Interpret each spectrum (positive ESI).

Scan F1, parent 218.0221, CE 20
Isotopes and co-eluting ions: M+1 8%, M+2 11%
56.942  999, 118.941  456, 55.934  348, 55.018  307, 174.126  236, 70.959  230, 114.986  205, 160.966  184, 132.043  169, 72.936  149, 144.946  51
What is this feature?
Likely inorganic or metal-containing ion. Estimated probability 0.65. RT 1290 s.

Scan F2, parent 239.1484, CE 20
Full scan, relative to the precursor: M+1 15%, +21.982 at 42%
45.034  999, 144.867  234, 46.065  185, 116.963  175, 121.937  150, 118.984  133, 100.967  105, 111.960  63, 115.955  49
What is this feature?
Small ions: 46.065 C2H8N+, 45.034 C2H5O+. RT 1290 s.

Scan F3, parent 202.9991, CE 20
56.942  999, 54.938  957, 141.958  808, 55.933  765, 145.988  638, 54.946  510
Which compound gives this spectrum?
Likely inorganic or metal-containing ion. Estimated probability 0.65. RT 1290 s.

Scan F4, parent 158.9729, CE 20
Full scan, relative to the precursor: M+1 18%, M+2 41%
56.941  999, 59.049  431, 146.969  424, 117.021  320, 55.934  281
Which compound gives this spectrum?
Likely inorganic or metal-containing ion. Estimated probability 0.65. RT 1290 s.

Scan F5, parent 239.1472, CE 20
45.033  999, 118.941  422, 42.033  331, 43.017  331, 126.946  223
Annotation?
Small ions: 45.033 C2H5O+, 42.033 C2H4N+. The spectrum may be mixed. RT 1290 s.

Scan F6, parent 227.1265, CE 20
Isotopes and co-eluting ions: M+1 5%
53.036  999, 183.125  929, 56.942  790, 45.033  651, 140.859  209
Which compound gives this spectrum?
Tentative composition C12H19O4+. A better scan would help confirm this. Much of the strong signal is not assigned to this ion. RT 1291 s.

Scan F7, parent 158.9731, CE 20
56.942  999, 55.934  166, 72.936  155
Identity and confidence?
Likely inorganic or metal-containing ion. Estimated probability 0.80. RT 1291 s.

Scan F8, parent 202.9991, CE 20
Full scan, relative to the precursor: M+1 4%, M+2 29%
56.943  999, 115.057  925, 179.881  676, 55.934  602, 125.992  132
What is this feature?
Likely inorganic or metal-containing ion. Estimated probability 0.65. RT 1291 s.

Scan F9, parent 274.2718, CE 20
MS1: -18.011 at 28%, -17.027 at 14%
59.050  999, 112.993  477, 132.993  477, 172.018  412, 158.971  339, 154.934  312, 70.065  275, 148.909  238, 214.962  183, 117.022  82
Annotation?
Tentative composition C16H36NO2+. A better scan would help confirm this. Much of the strong signal is not assigned to this ion. RT 1291 s.

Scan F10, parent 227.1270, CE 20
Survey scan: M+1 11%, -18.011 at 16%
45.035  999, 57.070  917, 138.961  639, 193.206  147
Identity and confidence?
Tentative composition C12H19O4+. A better scan would help confirm this. Much of the strong signal is not assigned to this ion. RT 1292 s.

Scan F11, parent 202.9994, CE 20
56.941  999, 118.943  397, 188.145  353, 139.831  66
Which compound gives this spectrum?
Likely inorganic or metal-containing ion. Estimated probability 0.65. RT 1292 s.

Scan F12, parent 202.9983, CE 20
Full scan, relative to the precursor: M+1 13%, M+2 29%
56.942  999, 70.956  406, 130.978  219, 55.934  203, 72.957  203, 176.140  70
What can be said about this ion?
Likely inorganic or metal-containing ion. Estimated probability 0.80. RT 1292 s.

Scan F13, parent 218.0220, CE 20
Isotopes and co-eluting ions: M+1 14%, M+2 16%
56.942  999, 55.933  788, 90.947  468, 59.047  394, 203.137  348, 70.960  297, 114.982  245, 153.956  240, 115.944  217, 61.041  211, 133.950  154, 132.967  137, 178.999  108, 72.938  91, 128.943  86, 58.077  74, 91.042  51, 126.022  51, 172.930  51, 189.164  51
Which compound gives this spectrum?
Likely inorganic or metal-containing ion. Estimated probability 0.65. RT 1293 s.

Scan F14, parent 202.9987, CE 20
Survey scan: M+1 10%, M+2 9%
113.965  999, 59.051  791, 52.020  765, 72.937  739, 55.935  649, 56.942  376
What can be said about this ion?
Likely inorganic or metal-containing ion. Estimated probability 0.65. RT 1293 s.

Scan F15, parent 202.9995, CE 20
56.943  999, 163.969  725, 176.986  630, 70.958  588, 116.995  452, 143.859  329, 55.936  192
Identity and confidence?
Likely inorganic or metal-containing ion. Estimated probability 0.65. RT 1293 s.

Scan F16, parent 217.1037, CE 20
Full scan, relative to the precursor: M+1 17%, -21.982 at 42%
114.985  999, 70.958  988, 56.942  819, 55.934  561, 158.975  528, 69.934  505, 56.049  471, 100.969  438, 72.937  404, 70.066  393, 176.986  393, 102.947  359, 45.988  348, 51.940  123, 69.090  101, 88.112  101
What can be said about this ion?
Likely inorganic or metal-containing ion. A better scan would help confirm this. Estimated probability 0.78. RT 1293 s.

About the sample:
Source: Homo sapiens
Acquired on: Bruker TIMS tof MS
Extract: FASP residue (concentrate)
Material: urine
Sample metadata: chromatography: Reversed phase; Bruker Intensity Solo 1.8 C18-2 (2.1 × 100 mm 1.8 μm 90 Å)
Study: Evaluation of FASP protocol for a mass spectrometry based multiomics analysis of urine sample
